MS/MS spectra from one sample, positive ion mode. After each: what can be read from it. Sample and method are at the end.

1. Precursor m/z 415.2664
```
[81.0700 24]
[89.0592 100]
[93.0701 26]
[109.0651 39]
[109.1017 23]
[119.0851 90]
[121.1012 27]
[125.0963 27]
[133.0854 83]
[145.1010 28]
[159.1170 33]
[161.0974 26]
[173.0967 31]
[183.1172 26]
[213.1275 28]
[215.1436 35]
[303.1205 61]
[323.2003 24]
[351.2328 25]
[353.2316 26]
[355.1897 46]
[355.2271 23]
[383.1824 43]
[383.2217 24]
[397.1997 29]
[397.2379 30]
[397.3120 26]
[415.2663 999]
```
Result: Low-mass fragments fit 145.1010 C11H13+, 133.0854 C6H13O3+, 121.1012 C9H13+, 119.0851 C9H11+, 89.0592 C4H9O2+, 81.0700 C6H9+. Eluted at 9.0 min.

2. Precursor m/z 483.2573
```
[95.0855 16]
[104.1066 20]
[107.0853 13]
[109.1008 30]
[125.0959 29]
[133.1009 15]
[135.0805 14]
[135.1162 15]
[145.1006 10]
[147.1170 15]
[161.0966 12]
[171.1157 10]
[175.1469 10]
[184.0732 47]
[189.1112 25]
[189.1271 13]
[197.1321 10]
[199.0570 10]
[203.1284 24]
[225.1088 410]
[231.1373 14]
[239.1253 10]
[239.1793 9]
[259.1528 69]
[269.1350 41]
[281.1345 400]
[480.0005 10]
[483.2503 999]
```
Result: Low-mass fragments fit 125.0959 C8H13O+, 109.1008 C8H13+. Eluted at 9.0 min.

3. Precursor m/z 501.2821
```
[57.0701 130] <C4H9+>
[71.0852 272] <C5H11+>
[85.1011 176] <C6H13+>
[89.0592 825]
[98.9840 136]
[105.0694 87] <C8H9+>
[109.1008 142] <C8H13+>
[113.9820 73]
[121.1013 125] <C9H13+>
[123.0799 72] <C8H11O+>
[123.1165 132] <C9H15+>
[124.9999 182]
[133.0854 999]
[135.0813 123]
[147.1165 117] <C11H15+>
[169.0257 234] <C9H6NaO2+>
[177.1119 126]
[187.0355 321] <C9H8NaO3+>
[207.1014 84] <C12H15O3+>
[211.1480 80] <C16H19+>
[231.0614 380] <C11H12NaO4+>
[231.1375 119] <C15H19O2+>
[275.0890 157]
[303.1600 82]
[319.1154 289] <C17H19O6+>
[325.2357 126] <C19H33O4+>
[373.1982 203]
[381.1165 72]
```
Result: Best ion formula, uncertain: C27H42NaO7+. A better scan would help confirm this. Eluted at 9.0 min.

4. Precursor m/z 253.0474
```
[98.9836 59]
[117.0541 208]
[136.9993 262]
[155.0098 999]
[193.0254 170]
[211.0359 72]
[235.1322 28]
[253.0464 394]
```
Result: Candidate ion formulas, none certain: C8H14O7P+, score 0.55; C13H10NaO4+, score 0.21; C10H14KO5+, score 0.11. Top candidate: [M+H]+ of C8H13O7P. Under C8H14O7P+: peaks explained: 211.0359 C6H12O6P+, 193.0254 C6H10O5P+, 155.0098 C3H8O5P+, 136.9993 C3H6O4P+, 117.0541 C5H9O3+, 98.9836 H4O4P+. Losses from the precursor: C2H4O2 to 193.0254. Eluted at 9.1 min.

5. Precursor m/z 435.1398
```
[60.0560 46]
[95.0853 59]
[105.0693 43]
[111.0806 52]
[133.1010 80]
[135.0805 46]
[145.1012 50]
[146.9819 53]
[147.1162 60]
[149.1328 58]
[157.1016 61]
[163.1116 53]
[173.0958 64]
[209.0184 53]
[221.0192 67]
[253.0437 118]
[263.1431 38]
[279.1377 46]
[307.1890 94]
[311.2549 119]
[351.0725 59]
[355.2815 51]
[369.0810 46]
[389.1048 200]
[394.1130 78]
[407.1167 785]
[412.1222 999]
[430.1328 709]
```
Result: Low-mass fragments fit 147.1162 C11H15+, 133.1010 C10H13+, 95.0853 C7H11+. Eluted at 9.2 min.

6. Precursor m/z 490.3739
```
[86.0959 11]
[104.1064 435] <C5H14NO+>
[105.1097 20]
[132.1014 135] <C6H14NO2+>
[490.3720 999] <precursor>
```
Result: Likely LDGCC 16:0, CCCCCCCCCCCCCCCC(=O)OCC(O)COC(OCC[N+](C)(C)C)C(=O)[O-] or a close isomer (C26H51NO7, [M+H]+). Eluted at 9.2 min.
Structure candidates for C26H51NO7 [M+H]+, most likely first: LDGCC 16:0, CCCCCCCCCCCCCCCC(=O)OCC(O)COC(OCC[N+](C)(C)C)C(=O)[O-], p=0.84 | not listed, p=0.16

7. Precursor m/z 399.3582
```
[57.0698 21]
[85.1008 27]
[89.0592 50]
[98.9836 23]
[143.0096 29]
[231.0614 38]
[296.2936 999] <C19H38NO+>
[337.2372 59]
[367.1880 22]
[381.2404 29]
```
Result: C23H47N2O3+; most likely C23H46N2O3 as [M+H]+. No structure assigned. A better scan would help confirm this. Eluted at 9.2 min.
Structure candidates for C23H46N2O3 [M+H]+, most likely first: pendecamaine, CCCCCCCCCCCCCCCC(=O)NCCC[N+](C)(C)CC(=O)[O-], p=0.46 | not listed, p=0.54

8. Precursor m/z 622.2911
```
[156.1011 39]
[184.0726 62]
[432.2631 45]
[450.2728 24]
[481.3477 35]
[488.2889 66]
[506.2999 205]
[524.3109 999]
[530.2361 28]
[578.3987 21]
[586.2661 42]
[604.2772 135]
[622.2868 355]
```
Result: Losses from the precursor: H2O to 604.2772, H3PO4 to 524.3109. Eluted at 9.3 min.

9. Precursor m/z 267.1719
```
[98.9836 999] <H4O4P+>
[116.9941 86]
[140.0103 31]
[155.0461 143] <C4H12O4P+>
[211.1097 27]
[211.1318 37]
[225.1268 27]
[249.1299 24]
[267.1744 270]
```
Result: Tentatively Tributyl phosphate, CCCCOP(=O)(OCCCC)OCCCC (C12H27O4P, [M+H]+). A better scan would help confirm this. Eluted at 9.3 min.
Structure candidates for C12H27O4P [M+H]+, most likely first: Tributyl phosphate, CCCCOP(=O)(OCCCC)OCCCC, p=0.54 | not listed, p=0.46

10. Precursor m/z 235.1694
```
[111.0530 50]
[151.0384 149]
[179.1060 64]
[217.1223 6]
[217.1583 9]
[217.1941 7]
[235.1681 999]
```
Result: Composition C15H23O2+; not identified further. A better scan would help confirm this. Eluted at 9.4 min.

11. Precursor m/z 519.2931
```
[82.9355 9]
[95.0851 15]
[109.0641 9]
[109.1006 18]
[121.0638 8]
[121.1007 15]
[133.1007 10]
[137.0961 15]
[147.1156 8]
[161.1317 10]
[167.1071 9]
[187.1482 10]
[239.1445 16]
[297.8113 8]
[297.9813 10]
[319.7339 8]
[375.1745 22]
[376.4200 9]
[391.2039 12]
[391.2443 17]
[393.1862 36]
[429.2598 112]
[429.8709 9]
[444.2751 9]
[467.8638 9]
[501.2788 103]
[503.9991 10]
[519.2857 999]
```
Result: Low-mass fragments fit 161.1317 C12H17+, 133.1007 C10H13+, 121.1007 C9H13+, 121.0638 C8H9O+, 109.1006 C8H13+, 109.0641 C7H9O+, 95.0851 C7H11+. Eluted at 9.4 min.

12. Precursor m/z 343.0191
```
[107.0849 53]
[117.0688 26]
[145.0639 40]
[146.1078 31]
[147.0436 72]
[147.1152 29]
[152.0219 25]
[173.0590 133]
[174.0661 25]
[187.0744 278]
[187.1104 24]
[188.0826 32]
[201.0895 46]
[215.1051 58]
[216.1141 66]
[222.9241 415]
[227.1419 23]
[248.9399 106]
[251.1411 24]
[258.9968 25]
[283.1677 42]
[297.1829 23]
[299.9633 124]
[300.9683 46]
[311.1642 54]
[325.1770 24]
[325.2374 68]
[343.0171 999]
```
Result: Reads as calcium adduct ion (CaC9H14NO9Na+). Eluted at 9.5 min.

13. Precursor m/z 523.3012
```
[95.0837 7]
[133.0991 10]
[146.9796 13]
[235.0342 21]
[279.0598 105] <C8H17NaO7P+>
[323.0857 99] <C10H21NaO8P+>
[337.2702 19] <C19H38NaO3+>
[341.0946 11]
[355.2812 70] <C19H40NaO4+>
[381.2994 17]
[399.3067 295] <C21H44NaO5+>
[425.3214 8]
[443.3332 225] <C23H48NaO6+ (HPO3 lost)>
[461.2609 10]
[479.2713 26] <C21H45NaO8P+ (C2H4O lost)>
[491.2752 13]
[505.2886 20] <C23H47NaO8P+ (H2O lost)>
[523.2996 999] <precursor>
```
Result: C23H49NaO9P+; most likely C23H49O9P as [M+Na]+. No structure assigned. A better scan would help confirm this. Eluted at 9.6 min.
Structure candidates for C23H49O9P [M+Na]+, most likely first: CCCCCCCCCCCCCOCCOCCOCCOCCOCCOP(=O)(O)O, p=0.23 | CC(C)CCCCCCCCCCOCCOCCOCCOCCOCCOP(=O)(O)O (in silico), p=0.04 | not listed, p=0.73

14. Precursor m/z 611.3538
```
[82.0096 17]
[159.1172 16]
[184.0741 45]
[195.0759 15]
[217.1042 24] <C8H18NaO5+>
[279.0585 113] <C8H17NaO7P+>
[305.1573 16] <C14H25O7+>
[323.0855 271] <C10H21NaO8P+>
[365.1901 26]
[367.1113 216] <C12H25NaO9P+>
[376.6800 15]
[381.2984 31]
[399.3051 133] <C21H44NaO5+>
[409.1774 15]
[411.1390 97]
[423.1976 43] <C15H36O11P+>
[437.2149 61]
[443.3330 274] <C23H48NaO6+>
[469.2793 25]
[469.3524 33]
[487.3584 276] <C25H52NaO7+>
[505.2882 28] <C23H47NaO8P+>
[523.2964 25]
[531.3842 244] <C27H56NaO8+ (HPO3 lost)>
[549.3111 26]
[579.3214 22]
[593.3411 28] <C27H55NaO10P+ (H2O lost)>
[611.3533 999] <precursor>
```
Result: Best ion formula, uncertain: C27H57NaO11P+. This ion alone may not settle the call. Eluted at 9.6 min.

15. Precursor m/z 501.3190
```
[57.0695 139] <C4H9+>
[69.0696 36]
[71.0851 255] <C5H11+>
[83.0852 22]
[85.1008 224] <C6H13+>
[87.0436 21]
[89.0592 718] <C4H9O2+>
[95.0849 23]
[97.1009 45] <C7H13+>
[98.9837 56] <H4O4P+>
[99.1164 21]
[107.0700 75] <C4H11O3+>
[124.9993 791] <C2H6O4P+>
[133.0854 999] <C6H13O3+>
[137.1317 24]
[143.0103 77] <C2H8O5P+>
[169.0254 729] <C4H10O5P+>
[177.1112 145] <C8H17O4+>
[187.0364 131] <C4H12O6P+>
[213.0516 197] <C6H14O6P+>
[231.0616 172] <C6H16O7P+>
[257.0779 114] <C8H18O7P+>
[275.0882 166] <C8H20O8P+>
[301.1039 83] <C10H22O8P+>
[315.2865 22]
[319.1141 872] <C10H24O9P+>
[341.7353 21]
[373.1971 22]
```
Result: [M+H]+ of C23H49O9P; a weak lead is CCCCCCCCCCCCCOCCOCCOCCOCCOCCOP(=O)(O)O or something close to it. Eluted at 9.7 min.
Structure candidates for C23H49O9P [M+H]+, most likely first: CCCCCCCCCCCCCOCCOCCOCCOCCOCCOP(=O)(O)O, p=0.21 | not listed, p=0.79

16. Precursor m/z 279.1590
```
[57.0695 36]
[149.0228 999] <C8H5O3+>
[167.0332 38]
```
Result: Tentatively MEHP, CCCCC(CC)COC(=O)c1ccccc1C(=O)O (C16H22O4, [M+H]+). Eluted at 9.7 min.
Structure candidates for C16H22O4 [M+H]+, most likely first: MEHP, CCCCC(CC)COC(=O)c1ccccc1C(=O)O, p=0.66 | Octyl hydrogen phthalate, CCCCCCCCOC(=O)c1ccccc1C(=O)O, p=0.04 | not listed, p=0.30

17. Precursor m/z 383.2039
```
[109.1009 5]
[207.0628 6]
[225.0733 7] <C9H14NaO5+>
[253.0678 5]
[267.1193 74] <C12H20NaO5+>
[268.1228 7]
[281.1346 39] <C13H22NaO5+>
[327.1401 154] <C14H24NaO7+ (C4H8 lost)>
[328.1435 20]
[383.2012 999] <precursor>
```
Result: [M+Na]+ of C18H32O7, probably Tributyl citrate, CCCCOC(=O)CC(O)(CC(=O)OCCCC)C(=O)OCCCC. Eluted at 9.7 min.
Structure candidates for C18H32O7 [M+Na]+, most likely first: Tributyl citrate, CCCCOC(=O)CC(O)(CC(=O)OCCCC)C(=O)OCCCC, p=0.86 | tris(2-methylpropyl) 2-hydroxypropane-1,2,3-tricarboxylate, CC(C)COC(=O)CC(O)(CC(=O)OCC(C)C)C(=O)OCC(C)C, p=0.06 | not listed, p=0.08

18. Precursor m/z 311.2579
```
[55.0539 23] <C4H7+>
[57.0332 23] <C3H5O+>
[57.0695 38] <C4H9+>
[69.0694 132] <C5H9+>
[71.0851 63] <C5H11+>
[81.0694 45] <C6H9+>
[83.0850 248] <C6H11+>
[85.1007 45] <C6H13+>
[95.0850 52] <C7H11+>
[97.0643 29] <C6H9O+>
[97.1006 273] <C7H13+>
[107.0849 33] <C8H11+>
[109.1006 30] <C8H13+>
[111.0799 20] <C7H11O+>
[111.1163 102] <C8H15+>
[121.1007 67] <C9H13+>
[123.1162 21] <C9H15+>
[125.0956 25] <C8H13O+>
[125.1320 21] <C9H17+>
[135.1163 65] <C10H15+>
[137.1320 21] <C10H17+>
[139.1112 24] <C9H15O+>
[149.1319 38] <C11H17+>
[153.1267 18] <C10H17O+>
[163.1473 25] <C12H19+>
[219.2098 25] <C16H27+ (C3H8O3 lost)>
[237.1111 24]
[311.2572 999] <precursor>
```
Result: C19H35O3+; most likely C19H36O4 as [M+H-H2O]+. No structure assigned. Eluted at 9.8 min.

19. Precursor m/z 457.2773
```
[57.0695 18] <C4H9+>
[71.0852 37] <C5H11+>
[85.1006 38] <C6H13+>
[89.0593 148] <C4H9O2+>
[95.0852 13] <C7H11+>
[98.9836 23]
[107.0702 9]
[111.1165 9]
[119.0852 9]
[124.9994 123]
[133.0854 118] <C6H13O3+>
[143.0099 12]
[151.0960 9]
[159.1158 9]
[161.1324 9]
[169.0256 105]
[177.1118 47] <C8H17O4+>
[187.0358 30]
[213.0521 20]
[231.0624 31]
[231.0838 36] <C8H16NaO6+>
[245.1528 10] <C16H21O2+>
[257.0780 15]
[275.0877 229]
[275.1102 37]
[413.2488 16] <C20H38NaO7+ (C2H4O lost)>
[439.3193 10]
[457.2728 999] <precursor>
```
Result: Composition C22H42NaO8+; not identified further. A better scan would help confirm this. Eluted at 9.8 min.

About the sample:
Source given for the study: environmental samples
Mass spectrometer: LTQ Orbitrap Elite
Setting: pier ocean water
Extract: PPL solid-phase extraction
Method: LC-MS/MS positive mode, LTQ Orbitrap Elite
Material: seawater or river water
Latitude and longitude as deposited: 32.58 N, 117.14 W
Site: Imperial Beach
Data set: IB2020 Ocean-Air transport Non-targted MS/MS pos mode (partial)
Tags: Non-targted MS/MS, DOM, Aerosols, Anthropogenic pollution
